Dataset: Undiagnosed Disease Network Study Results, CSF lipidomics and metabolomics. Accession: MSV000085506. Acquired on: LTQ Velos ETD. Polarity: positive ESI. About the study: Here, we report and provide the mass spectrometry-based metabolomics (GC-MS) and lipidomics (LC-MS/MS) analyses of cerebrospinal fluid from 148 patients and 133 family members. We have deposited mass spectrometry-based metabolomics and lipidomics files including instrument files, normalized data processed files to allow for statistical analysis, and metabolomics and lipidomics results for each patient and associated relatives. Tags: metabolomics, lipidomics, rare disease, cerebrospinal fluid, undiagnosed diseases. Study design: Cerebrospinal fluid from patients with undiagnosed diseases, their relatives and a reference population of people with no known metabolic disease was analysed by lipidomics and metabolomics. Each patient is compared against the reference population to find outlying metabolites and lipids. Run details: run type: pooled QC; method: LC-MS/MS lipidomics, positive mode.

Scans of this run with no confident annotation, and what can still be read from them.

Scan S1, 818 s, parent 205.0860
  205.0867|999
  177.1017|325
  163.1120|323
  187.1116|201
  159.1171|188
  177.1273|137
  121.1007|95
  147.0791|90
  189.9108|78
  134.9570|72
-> Ion formula probably C12H13O3+. This scan alone may not settle the call.

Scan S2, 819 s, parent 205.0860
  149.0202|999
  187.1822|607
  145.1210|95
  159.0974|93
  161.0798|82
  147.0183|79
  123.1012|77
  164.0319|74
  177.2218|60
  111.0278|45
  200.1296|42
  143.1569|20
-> Composition C12H13O3+; not identified further. This scan alone may not settle the call. Some main peaks are unassigned, so the spectrum may be mixed.

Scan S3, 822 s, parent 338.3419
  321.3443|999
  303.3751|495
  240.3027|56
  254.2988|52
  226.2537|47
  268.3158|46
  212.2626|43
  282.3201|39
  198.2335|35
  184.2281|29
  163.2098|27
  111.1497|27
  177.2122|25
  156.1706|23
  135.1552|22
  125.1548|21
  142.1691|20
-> Ion formula probably C22H44NO+. This scan alone may not settle the call. Some main peaks are unassigned, so the spectrum may be mixed.

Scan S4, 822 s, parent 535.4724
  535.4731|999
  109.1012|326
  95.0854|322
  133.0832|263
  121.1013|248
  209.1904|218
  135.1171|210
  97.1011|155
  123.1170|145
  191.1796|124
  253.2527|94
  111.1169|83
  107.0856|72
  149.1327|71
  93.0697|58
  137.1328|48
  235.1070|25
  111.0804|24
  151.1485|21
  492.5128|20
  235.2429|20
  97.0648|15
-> Ion formula probably C34H63O4+.
Peak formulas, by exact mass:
93.0697: C7H9+
95.0854: C7H11+
97.0648: C6H9O+
97.1011: C7H13+
107.0856: C8H11+
109.1012: C8H13+
111.0804: C7H11O+
111.1169: C8H15+
121.1013: C9H13+
123.1170: C9H15+
135.1171: C10H15+
137.1328: C10H17+
149.1327: C11H17+
151.1485: C11H19+
191.1796: C14H23+
209.1904: C14H25O+
235.2429: C17H31+
253.2527: C17H33O+
535.4731: C34H63O4+ precursor

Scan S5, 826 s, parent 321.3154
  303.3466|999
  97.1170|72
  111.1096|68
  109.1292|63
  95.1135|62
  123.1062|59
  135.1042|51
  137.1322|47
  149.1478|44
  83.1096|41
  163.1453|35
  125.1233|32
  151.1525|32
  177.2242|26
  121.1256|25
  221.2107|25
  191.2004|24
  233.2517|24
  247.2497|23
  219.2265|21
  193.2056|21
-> Composition C22H41O+; not identified further. This scan alone may not settle the call. Some main peaks are unassigned, so the spectrum may be mixed.

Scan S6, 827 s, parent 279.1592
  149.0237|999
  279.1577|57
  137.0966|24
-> Tentatively Dibutyl phthalate, CCCCOC(=O)c1ccccc1C(=O)OCCCC or a related isomer (C16H22O4, [M+H]+). Likely class: Benzene and substituted derivatives. Estimated probability 0.52.
Peak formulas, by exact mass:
149.0237: C8H5O3+ (loss of C8H18O)
279.1577: C16H23O4+ precursor
Possible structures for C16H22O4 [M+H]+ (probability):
Dibutyl phthalate, CCCCOC(=O)c1ccccc1C(=O)OCCCC: 52%
Diisobutyl phthalate, CC(C)COC(=O)c1ccccc1C(=O)OCC(C)C: 7%
MEHP, CCCCC(CC)COC(=O)c1ccccc1C(=O)O: 5%
not listed: 36%

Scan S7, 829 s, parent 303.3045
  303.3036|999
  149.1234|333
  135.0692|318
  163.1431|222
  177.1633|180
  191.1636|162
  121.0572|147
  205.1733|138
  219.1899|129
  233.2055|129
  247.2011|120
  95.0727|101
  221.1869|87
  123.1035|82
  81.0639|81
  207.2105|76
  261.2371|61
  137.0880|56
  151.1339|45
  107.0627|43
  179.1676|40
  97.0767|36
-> Composition C22H39+; not identified further. This scan alone may not settle the call. Some main peaks are unassigned, so the spectrum may be mixed.

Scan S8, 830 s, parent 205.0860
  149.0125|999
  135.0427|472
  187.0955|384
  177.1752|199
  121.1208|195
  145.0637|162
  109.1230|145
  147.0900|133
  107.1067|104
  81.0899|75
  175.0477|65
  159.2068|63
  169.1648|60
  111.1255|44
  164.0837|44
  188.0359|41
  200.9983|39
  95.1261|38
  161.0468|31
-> Ion formula probably C12H13O3+. This scan alone may not settle the call. Some main peaks are unassigned, so the spectrum may be mixed.

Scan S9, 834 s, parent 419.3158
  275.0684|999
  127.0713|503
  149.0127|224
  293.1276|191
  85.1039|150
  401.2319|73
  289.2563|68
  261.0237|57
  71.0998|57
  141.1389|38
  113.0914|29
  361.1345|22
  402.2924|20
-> Composition C26H43O4+; not identified further. This scan alone may not settle the call. Some main peaks are unassigned, so the spectrum may be mixed.

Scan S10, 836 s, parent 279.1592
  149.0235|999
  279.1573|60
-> Tentatively Dibutyl phthalate, CCCCOC(=O)c1ccccc1C(=O)OCCCC or a related isomer (C16H22O4, [M+H]+). Likely class: Benzene and substituted derivatives. Estimated probability 0.52.
Peak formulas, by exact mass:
149.0235: C8H5O3+ (loss of C8H18O)
279.1573: C16H23O4+ precursor
Possible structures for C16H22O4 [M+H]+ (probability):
Dibutyl phthalate, CCCCOC(=O)c1ccccc1C(=O)OCCCC: 36%
Octyl hydrogen phthalate, CCCCCCCCOC(=O)c1ccccc1C(=O)O: 6%
Diisobutyl phthalate, CC(C)COC(=O)c1ccccc1C(=O)OCC(C)C: 5%
not listed: 53%

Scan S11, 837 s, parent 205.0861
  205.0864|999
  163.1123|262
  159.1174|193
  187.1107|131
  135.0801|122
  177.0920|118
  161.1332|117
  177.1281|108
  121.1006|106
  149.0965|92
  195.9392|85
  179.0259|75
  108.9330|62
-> Composition C12H13O3+; not identified further. This scan alone may not settle the call.

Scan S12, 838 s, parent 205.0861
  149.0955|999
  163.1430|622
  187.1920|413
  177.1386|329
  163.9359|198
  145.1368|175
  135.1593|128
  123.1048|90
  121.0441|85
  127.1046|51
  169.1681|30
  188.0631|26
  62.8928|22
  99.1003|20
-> Ion formula probably C12H13O3+. Some main peaks are unassigned, so the spectrum may be mixed.

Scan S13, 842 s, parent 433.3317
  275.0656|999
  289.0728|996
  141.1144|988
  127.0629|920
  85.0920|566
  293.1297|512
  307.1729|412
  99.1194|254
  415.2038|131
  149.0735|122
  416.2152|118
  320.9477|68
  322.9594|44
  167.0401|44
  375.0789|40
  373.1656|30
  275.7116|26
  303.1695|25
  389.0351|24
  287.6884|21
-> Ion formula probably C27H45O4+. This scan alone may not settle the call. Some main peaks are unassigned, so the spectrum may be mixed.

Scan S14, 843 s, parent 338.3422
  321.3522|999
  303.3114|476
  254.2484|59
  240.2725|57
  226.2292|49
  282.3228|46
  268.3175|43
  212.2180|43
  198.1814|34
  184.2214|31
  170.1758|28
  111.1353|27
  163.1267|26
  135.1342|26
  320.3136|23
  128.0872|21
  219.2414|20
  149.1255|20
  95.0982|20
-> Ion formula probably C22H44NO+. This scan alone may not settle the call. Some main peaks are unassigned, so the spectrum may be mixed.

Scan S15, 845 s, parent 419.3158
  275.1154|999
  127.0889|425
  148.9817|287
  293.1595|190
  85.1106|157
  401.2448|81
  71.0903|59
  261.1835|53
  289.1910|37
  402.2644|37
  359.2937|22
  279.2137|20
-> Composition C26H43O4+; not identified further. This scan alone may not settle the call. Some main peaks are unassigned, so the spectrum may be mixed.

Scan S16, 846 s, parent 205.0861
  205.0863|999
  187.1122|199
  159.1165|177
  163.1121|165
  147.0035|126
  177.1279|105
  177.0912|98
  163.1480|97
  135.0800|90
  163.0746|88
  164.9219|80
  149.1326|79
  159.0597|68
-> Ion formula probably C12H13O3+. This scan alone may not settle the call.

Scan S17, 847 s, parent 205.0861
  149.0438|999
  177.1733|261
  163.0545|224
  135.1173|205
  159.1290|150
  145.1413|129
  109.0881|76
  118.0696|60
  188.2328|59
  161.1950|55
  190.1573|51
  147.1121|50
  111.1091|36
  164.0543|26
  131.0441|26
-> Composition C12H13O3+; not identified further. This scan alone may not settle the call. Some main peaks are unassigned, so the spectrum may be mixed.

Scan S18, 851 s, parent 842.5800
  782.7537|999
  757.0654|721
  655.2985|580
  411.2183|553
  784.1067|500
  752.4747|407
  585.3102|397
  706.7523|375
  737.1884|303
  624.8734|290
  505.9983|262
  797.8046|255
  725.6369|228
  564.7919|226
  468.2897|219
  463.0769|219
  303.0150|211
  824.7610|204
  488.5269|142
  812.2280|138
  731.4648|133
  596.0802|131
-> Ion formula probably C50H76N5O6+. This ion alone may not settle the call. Some main peaks are unassigned, so the spectrum may be mixed.

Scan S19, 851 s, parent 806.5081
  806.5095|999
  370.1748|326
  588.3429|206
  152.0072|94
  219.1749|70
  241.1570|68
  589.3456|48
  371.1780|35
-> Tentatively CC(C)Cc1cc(Cn2c(=O)n(Cc3cc(CC(C)C)c(O)c(C(C)(C)C)c3)c(=O)n(Cc3cc(CC(C)C)c(O)c(C(C)(C)C)c3)c2=O)cc(C(C)(C)C)c1O or a related isomer (C48H69N3O6, [M+Na]+). Likely class: Benzene and substituted derivatives. Estimated probability 0.51.
Peak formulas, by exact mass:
152.0072: C3H3N3NaO3+
219.1749: C15H23O+
241.1570: C15H22NaO+
370.1748: C18H25N3NaO4+
806.5095: C48H69N3NaO6+ precursor
Possible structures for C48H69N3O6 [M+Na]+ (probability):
Irganox 3114, CC(C)(C)c1cc(Cn2c(=O)n(Cc3cc(C(C)(C)C)c(O)c(C(C)(C)C)c3)c(=O)n(Cc3cc(C(C)(C)C)c(O)c(C(C)(C)C)c3)c2=O)cc(C(C)(C)C)c1O: 30%
CC(C)Cc1cc(Cn2c(=O)n(Cc3cc(CC(C)C)c(O)c(C(C)(C)C)c3)c(=O)n(Cc3cc(CC(C)C)c(O)c(C(C)(C)C)c3)c2=O)cc(C(C)(C)C)c1O: 3%
not listed: 67%

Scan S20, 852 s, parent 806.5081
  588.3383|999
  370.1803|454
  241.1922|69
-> Ion formula probably C48H69N3NaO6+. This scan alone may not settle the call.

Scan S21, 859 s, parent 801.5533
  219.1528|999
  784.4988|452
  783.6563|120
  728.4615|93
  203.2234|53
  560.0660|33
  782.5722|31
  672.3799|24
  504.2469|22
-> Ion formula probably C48H73N4O6+. This scan alone may not settle the call. Some main peaks are unassigned, so the spectrum may be mixed.

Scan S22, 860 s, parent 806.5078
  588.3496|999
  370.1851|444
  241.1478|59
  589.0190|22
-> Ion formula probably C48H69N3NaO6+. This scan alone may not settle the call.
